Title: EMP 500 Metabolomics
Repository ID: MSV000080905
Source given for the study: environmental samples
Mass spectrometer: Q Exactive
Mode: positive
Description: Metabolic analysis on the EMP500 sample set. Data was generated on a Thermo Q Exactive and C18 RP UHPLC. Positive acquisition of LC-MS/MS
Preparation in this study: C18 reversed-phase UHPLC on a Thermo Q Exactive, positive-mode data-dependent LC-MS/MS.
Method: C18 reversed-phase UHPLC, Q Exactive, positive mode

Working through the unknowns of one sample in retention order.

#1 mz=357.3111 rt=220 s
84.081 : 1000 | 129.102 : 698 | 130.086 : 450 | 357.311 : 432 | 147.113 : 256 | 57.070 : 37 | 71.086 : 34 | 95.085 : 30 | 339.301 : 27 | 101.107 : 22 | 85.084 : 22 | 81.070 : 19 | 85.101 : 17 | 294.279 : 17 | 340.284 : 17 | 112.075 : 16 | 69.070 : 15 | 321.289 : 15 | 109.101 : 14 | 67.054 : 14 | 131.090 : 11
C20H41N2O3+; most likely C20H40N2O3 as [M+H]+. No structure assigned. Class: Carboxylic acids and derivatives. (p = 0.97).
Ranked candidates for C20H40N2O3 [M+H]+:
N6-myristoyl lysine, CCCCCCCCCCCCCC(=O)NCCCCC(N)C(=O)O 13%
Lys-C14:0, CCCCCCCCCCCCCC(=O)NC(CCCCN)C(=O)O 13%
none of these 74%
Assigned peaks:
84.081: C5H10N+
129.102: C6H13N2O+
130.086: C6H12NO2+
147.113: C6H15N2O2+
357.311: C20H41N2O3+ precursor

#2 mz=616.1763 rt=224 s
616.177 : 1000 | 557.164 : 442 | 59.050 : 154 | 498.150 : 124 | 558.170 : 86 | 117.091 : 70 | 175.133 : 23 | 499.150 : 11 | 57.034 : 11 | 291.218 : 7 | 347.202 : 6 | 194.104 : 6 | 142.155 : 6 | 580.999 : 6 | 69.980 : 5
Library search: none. Formula candidates: C28H30N3O13+ (score 0.08, explains 85%). Low-mass fragments fit 117.091 C6H13O2+, 59.050 C3H7O+.

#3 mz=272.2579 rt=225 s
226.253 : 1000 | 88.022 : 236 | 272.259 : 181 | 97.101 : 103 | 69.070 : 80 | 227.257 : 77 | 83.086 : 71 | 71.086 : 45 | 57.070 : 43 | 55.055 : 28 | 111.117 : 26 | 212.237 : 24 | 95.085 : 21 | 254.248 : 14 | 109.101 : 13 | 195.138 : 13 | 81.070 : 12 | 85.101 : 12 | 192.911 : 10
[M+H]+ of C16H33NO2; a weak lead is 2-aminohexadecanoic acid, CCCCCCCCCCCCCCC(N)C(=O)O or something close to it. Class: Carboxylic acids and derivatives. (p = 0.50).
Ranked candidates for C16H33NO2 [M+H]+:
2-aminohexadecanoic acid, CCCCCCCCCCCCCCC(N)C(=O)O 50%
none of these 50%
Assigned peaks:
57.070: C4H9+
69.070: C5H9+
71.086: C5H11+
83.086: C6H11+
97.101: C7H13+
226.253: C15H32N+ loss of CH2O2
272.259: C16H34NO2+ precursor

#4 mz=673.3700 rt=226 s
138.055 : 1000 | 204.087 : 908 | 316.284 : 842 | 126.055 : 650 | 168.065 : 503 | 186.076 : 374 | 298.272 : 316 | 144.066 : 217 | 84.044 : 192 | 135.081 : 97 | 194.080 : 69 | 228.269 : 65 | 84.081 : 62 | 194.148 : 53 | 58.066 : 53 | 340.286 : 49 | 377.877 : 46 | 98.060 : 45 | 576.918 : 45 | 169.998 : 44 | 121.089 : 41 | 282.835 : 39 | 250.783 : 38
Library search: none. Formula: undetermined. Low-mass fragments fit 144.066 C6H10NO3+, 138.055 C7H8NO2+, 135.081 C9H11O+, 126.055 C6H8NO2+, 84.081 C5H10N+, 84.044 C4H6NO+, 58.066 C3H8N+. Commonly read as 84.044 (glutamate or glutamine fragment), though other structures fit.

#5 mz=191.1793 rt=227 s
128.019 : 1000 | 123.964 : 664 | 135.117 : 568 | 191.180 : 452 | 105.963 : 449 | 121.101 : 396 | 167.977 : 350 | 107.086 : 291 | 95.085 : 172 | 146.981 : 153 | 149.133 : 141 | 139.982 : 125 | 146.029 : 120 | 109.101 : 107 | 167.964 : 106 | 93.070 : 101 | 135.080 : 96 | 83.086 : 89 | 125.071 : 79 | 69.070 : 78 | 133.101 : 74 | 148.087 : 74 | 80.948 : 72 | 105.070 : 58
Tentative composition C14H23+. Much of the strong signal is not assigned to this ion.

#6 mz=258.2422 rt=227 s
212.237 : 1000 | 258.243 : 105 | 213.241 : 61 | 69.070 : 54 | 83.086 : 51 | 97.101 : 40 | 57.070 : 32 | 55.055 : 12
[M+H]+ of C15H31NO2; a weak lead is 2-aminopentadecanoic acid, CCCCCCCCCCCCCC(N)C(=O)O or something close to it. (p = 0.55).
Ranked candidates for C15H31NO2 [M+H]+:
2-aminopentadecanoic acid, CCCCCCCCCCCCCC(N)C(=O)O 55%
2-amino-13-methyltetradecanoic acid, CC(C)CCCCCCCCCCC(N)C(=O)O 5%
none of these 40%
Assigned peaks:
69.070: C5H9+
83.086: C6H11+
212.237: C14H30N+ loss of CH2O2
258.243: C15H32NO2+ precursor

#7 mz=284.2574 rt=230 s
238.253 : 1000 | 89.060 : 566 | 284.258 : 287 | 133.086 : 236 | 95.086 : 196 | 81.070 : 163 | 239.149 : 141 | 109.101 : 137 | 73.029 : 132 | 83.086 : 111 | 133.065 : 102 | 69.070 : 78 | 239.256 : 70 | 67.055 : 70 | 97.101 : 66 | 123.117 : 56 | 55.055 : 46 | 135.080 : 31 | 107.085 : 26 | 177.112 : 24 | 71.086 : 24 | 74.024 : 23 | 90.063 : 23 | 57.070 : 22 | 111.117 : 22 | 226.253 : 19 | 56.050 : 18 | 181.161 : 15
C17H34NO2+; most likely C17H33NO2 as [M+H]+. No structure assigned. (p = 0.89).
Ranked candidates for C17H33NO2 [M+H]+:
CCCCCCCCCCCC1CCCC(C(=O)O)N1 (in silico) 9%
CCCCCCC=CCCCCCCCC(N)C(=O)O (in silico) 8%
5-dodecylpyrrolidine-2-carboxylic acid, CCCCCCCCCCCCC1CCC(C(=O)O)N1 8%
none of these 75%
Assigned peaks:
55.055: C4H7+
67.055: C5H7+
69.070: C5H9+
73.029: C3H5O2+
81.070: C6H9+
83.086: C6H11+
95.086: C7H11+
97.101: C7H13+
109.101: C8H13+
123.117: C9H15+
238.253: C16H32N+ loss of CH2O2
284.258: C17H34NO2+ precursor

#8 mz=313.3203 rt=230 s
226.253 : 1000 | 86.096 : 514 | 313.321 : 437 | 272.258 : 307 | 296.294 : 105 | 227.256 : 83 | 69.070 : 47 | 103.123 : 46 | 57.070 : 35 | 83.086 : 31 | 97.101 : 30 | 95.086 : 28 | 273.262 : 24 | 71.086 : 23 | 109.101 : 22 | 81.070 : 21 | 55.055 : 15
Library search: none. Formula: undetermined. Precursor loses NH3 to 296.294. Low-mass fragments fit 86.096 C5H12N+. Commonly read as 86.096 (leucine or isoleucine immonium), though other structures fit.

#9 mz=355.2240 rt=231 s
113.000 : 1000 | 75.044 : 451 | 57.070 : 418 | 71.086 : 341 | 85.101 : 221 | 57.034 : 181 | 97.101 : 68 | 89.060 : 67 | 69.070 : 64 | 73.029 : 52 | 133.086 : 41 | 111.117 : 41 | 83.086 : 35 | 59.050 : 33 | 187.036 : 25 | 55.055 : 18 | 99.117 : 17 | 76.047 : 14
Tentative composition C21H32NaO3+. Another ion of the same compound would help confirm this. (p = 0.73).
Assigned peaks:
57.034: C3H5O+
57.070: C4H9+
69.070: C5H9+
71.086: C5H11+
73.029: C3H5O2+
75.044: C3H7O2+
85.101: C6H13+
97.101: C7H13+
111.117: C8H15+

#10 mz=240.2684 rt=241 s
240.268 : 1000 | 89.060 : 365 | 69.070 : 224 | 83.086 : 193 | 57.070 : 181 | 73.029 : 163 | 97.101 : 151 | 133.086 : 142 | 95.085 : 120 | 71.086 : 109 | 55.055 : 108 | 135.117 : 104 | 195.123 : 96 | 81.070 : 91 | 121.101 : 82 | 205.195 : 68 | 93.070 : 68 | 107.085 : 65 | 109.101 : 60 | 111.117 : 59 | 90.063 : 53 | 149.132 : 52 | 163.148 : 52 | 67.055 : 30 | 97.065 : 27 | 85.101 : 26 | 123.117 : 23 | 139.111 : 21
Tentative composition C16H34N+.

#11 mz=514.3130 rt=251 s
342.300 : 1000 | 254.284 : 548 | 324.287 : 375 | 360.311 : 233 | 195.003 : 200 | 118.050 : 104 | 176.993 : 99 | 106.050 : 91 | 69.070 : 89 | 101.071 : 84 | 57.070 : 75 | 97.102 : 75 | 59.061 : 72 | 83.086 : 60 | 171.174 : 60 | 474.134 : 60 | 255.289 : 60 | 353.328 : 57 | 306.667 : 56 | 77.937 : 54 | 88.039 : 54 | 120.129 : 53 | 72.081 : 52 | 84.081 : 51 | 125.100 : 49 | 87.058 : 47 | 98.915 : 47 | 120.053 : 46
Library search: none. Formula: undetermined. Low-mass fragments fit 118.050 C4H8NO3+, 106.050 C3H8NO3+, 101.071 C4H9N2O+, 97.102 C7H13+, 88.039 C3H6NO2+, 84.081 C5H10N+, 83.086 C6H11+, 72.081 C4H10N+, 69.070 C5H9+, 59.061 C2H7N2+, 57.070 C4H9+.

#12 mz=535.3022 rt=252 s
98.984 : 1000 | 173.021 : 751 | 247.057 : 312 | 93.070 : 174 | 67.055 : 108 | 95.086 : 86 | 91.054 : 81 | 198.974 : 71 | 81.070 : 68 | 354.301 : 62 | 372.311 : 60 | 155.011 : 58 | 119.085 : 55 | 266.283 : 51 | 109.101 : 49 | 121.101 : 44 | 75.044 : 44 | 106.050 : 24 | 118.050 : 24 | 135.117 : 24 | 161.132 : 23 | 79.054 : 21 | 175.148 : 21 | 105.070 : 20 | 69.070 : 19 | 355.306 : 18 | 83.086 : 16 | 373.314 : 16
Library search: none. Formula: undetermined. Low-mass fragments fit 119.085 C9H11+, 95.086 C7H11+, 93.070 C7H9+, 91.054 C7H7+, 81.070 C6H9+, 67.055 C5H7+.

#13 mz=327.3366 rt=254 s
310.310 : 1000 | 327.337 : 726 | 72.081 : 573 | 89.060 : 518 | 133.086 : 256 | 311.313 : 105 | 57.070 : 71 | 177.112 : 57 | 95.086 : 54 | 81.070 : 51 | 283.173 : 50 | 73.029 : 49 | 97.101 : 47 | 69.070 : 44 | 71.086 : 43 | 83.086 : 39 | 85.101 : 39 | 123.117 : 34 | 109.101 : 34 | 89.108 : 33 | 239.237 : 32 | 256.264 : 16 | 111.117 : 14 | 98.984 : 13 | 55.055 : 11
[M+H]+ of C20H42N2O; a weak lead is palmitoylputrescine, CCCCCCCCCCCCCCCC(=O)NCCCCN or something close to it. Class: Fatty Acyls. (p = 0.58).
Ranked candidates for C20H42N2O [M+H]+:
palmitoylputrescine, CCCCCCCCCCCCCCCC(=O)NCCCCN 47%
none of these 53%
Assigned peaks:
57.070: C4H9+
69.070: C5H9+
71.086: C5H11+
72.081: C4H10N+
81.070: C6H9+
95.086: C7H11+
97.101: C7H13+
310.310: C20H40NO+ loss of NH3
327.337: C20H43N2O+ precursor

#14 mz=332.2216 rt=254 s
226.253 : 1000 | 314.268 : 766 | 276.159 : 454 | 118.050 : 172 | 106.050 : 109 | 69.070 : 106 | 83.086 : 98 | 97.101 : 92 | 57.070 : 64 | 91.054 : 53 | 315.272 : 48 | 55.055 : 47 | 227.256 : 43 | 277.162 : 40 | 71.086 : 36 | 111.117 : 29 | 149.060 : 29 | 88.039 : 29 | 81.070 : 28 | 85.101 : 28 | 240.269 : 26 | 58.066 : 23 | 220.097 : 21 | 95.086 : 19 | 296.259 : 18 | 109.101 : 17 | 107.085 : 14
Tentative composition C20H30NO3+. This scan alone may not settle the call. Much of the strong signal is not assigned to this ion.

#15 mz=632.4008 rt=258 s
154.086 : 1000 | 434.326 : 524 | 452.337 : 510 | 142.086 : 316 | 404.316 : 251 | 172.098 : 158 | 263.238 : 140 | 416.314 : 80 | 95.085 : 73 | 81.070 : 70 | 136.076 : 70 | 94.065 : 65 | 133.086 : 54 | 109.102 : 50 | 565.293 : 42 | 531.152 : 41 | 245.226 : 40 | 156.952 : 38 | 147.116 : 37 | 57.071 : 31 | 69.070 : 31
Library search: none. Formula candidates: C32H58NO11+ (score 0.62, explains 92%). Under C32H58NO11+: fragments: 452.337 C26H46NO5+, 434.326 C26H44NO4+, 404.316 C25H42NO3+, 263.238 C18H31O+, 245.226 C18H29+, 172.098 C8H14NO3+, 154.086 C8H12NO2+, 133.086 C6H13O3+, 109.102 C8H13+, 95.085 C7H11+, 81.070 C6H9+. Precursor loses C6H12O6 to 452.337.

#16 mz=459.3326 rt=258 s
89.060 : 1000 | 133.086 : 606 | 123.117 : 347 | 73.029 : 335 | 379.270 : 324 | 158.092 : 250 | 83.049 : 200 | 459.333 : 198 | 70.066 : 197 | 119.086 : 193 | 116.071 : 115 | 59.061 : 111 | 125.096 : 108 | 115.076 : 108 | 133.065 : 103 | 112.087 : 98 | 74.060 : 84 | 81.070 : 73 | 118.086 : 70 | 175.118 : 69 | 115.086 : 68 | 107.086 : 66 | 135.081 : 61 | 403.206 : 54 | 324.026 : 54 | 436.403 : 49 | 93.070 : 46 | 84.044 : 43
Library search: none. Formula: undetermined. Low-mass fragments fit 158.092 C6H12N3O2+, 135.081 C9H11O+, 133.086 C6H13O3+, 125.096 C8H13O+, 123.117 C9H15+, 119.086 C9H11+, 118.086 C5H12NO2+, 116.071 C5H10NO2+, 115.086 C5H11N2O+, 115.076 C6H11O2+, 112.087 C5H10N3+, 107.086 C8H11+, 89.060 C4H9O2+, 83.049 C5H7O+, 81.070 C6H9+, 74.060 C3H8NO+, 73.029 C3H5O2+, 70.066 C4H8N+, 59.061 C2H7N2+. Commonly read as 133.086 (polyethylene glycol unit), 89.060 (polyethylene glycol unit), 70.066 (proline immonium), though other structures fit.

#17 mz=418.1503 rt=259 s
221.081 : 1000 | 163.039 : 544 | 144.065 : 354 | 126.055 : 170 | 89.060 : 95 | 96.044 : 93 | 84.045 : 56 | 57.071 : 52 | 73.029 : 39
Tentative composition C21H24NO8+. (p = 0.75).
Ranked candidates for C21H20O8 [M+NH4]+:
O=C(C=Cc1ccc(O)c(O)c1)OCCCOC(=O)C=Cc1ccc(O)c(O)c1 9%
COC(=O)c1ccccc1C(=O)OCCCOC(=O)c1ccccc1C(=O)OC 6%
none of these 85%
Assigned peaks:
57.071: C4H9+
84.045: C4H6NO+
89.060: C4H9O2+
96.044: C5H6NO+
126.055: C6H8NO2+
144.065: C6H10NO3+
163.039: C9H7O3+
221.081: C12H13O4+

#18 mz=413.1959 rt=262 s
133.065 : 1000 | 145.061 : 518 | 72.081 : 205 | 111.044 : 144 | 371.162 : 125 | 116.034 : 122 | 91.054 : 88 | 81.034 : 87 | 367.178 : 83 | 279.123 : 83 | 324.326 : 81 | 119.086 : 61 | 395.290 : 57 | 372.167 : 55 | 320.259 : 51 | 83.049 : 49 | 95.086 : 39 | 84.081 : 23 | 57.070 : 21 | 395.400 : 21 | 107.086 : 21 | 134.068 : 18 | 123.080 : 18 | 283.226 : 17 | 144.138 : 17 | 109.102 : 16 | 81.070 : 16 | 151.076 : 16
C24H29O6+; most likely C24H28O6 as [M+H]+. No structure assigned. This scan alone may not settle the call. (p = 0.82).
Assigned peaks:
81.034: C5H5O+
83.049: C5H7O+
91.054: C7H7+
111.044: C6H7O2+
119.086: C9H11+
133.065: C9H9O+
279.123: C15H19O5+

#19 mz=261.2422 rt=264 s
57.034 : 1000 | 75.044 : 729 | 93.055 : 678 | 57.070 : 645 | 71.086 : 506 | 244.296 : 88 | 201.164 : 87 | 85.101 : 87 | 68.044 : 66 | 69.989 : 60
Likely the lipid MG O-12:0 (C15H32O3, [M+H]+). (p = 0.78).
Assigned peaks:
57.034: C3H5O+
57.070: C4H9+
71.086: C5H11+
75.044: C3H7O2+
85.101: C6H13+
93.055: C3H9O3+
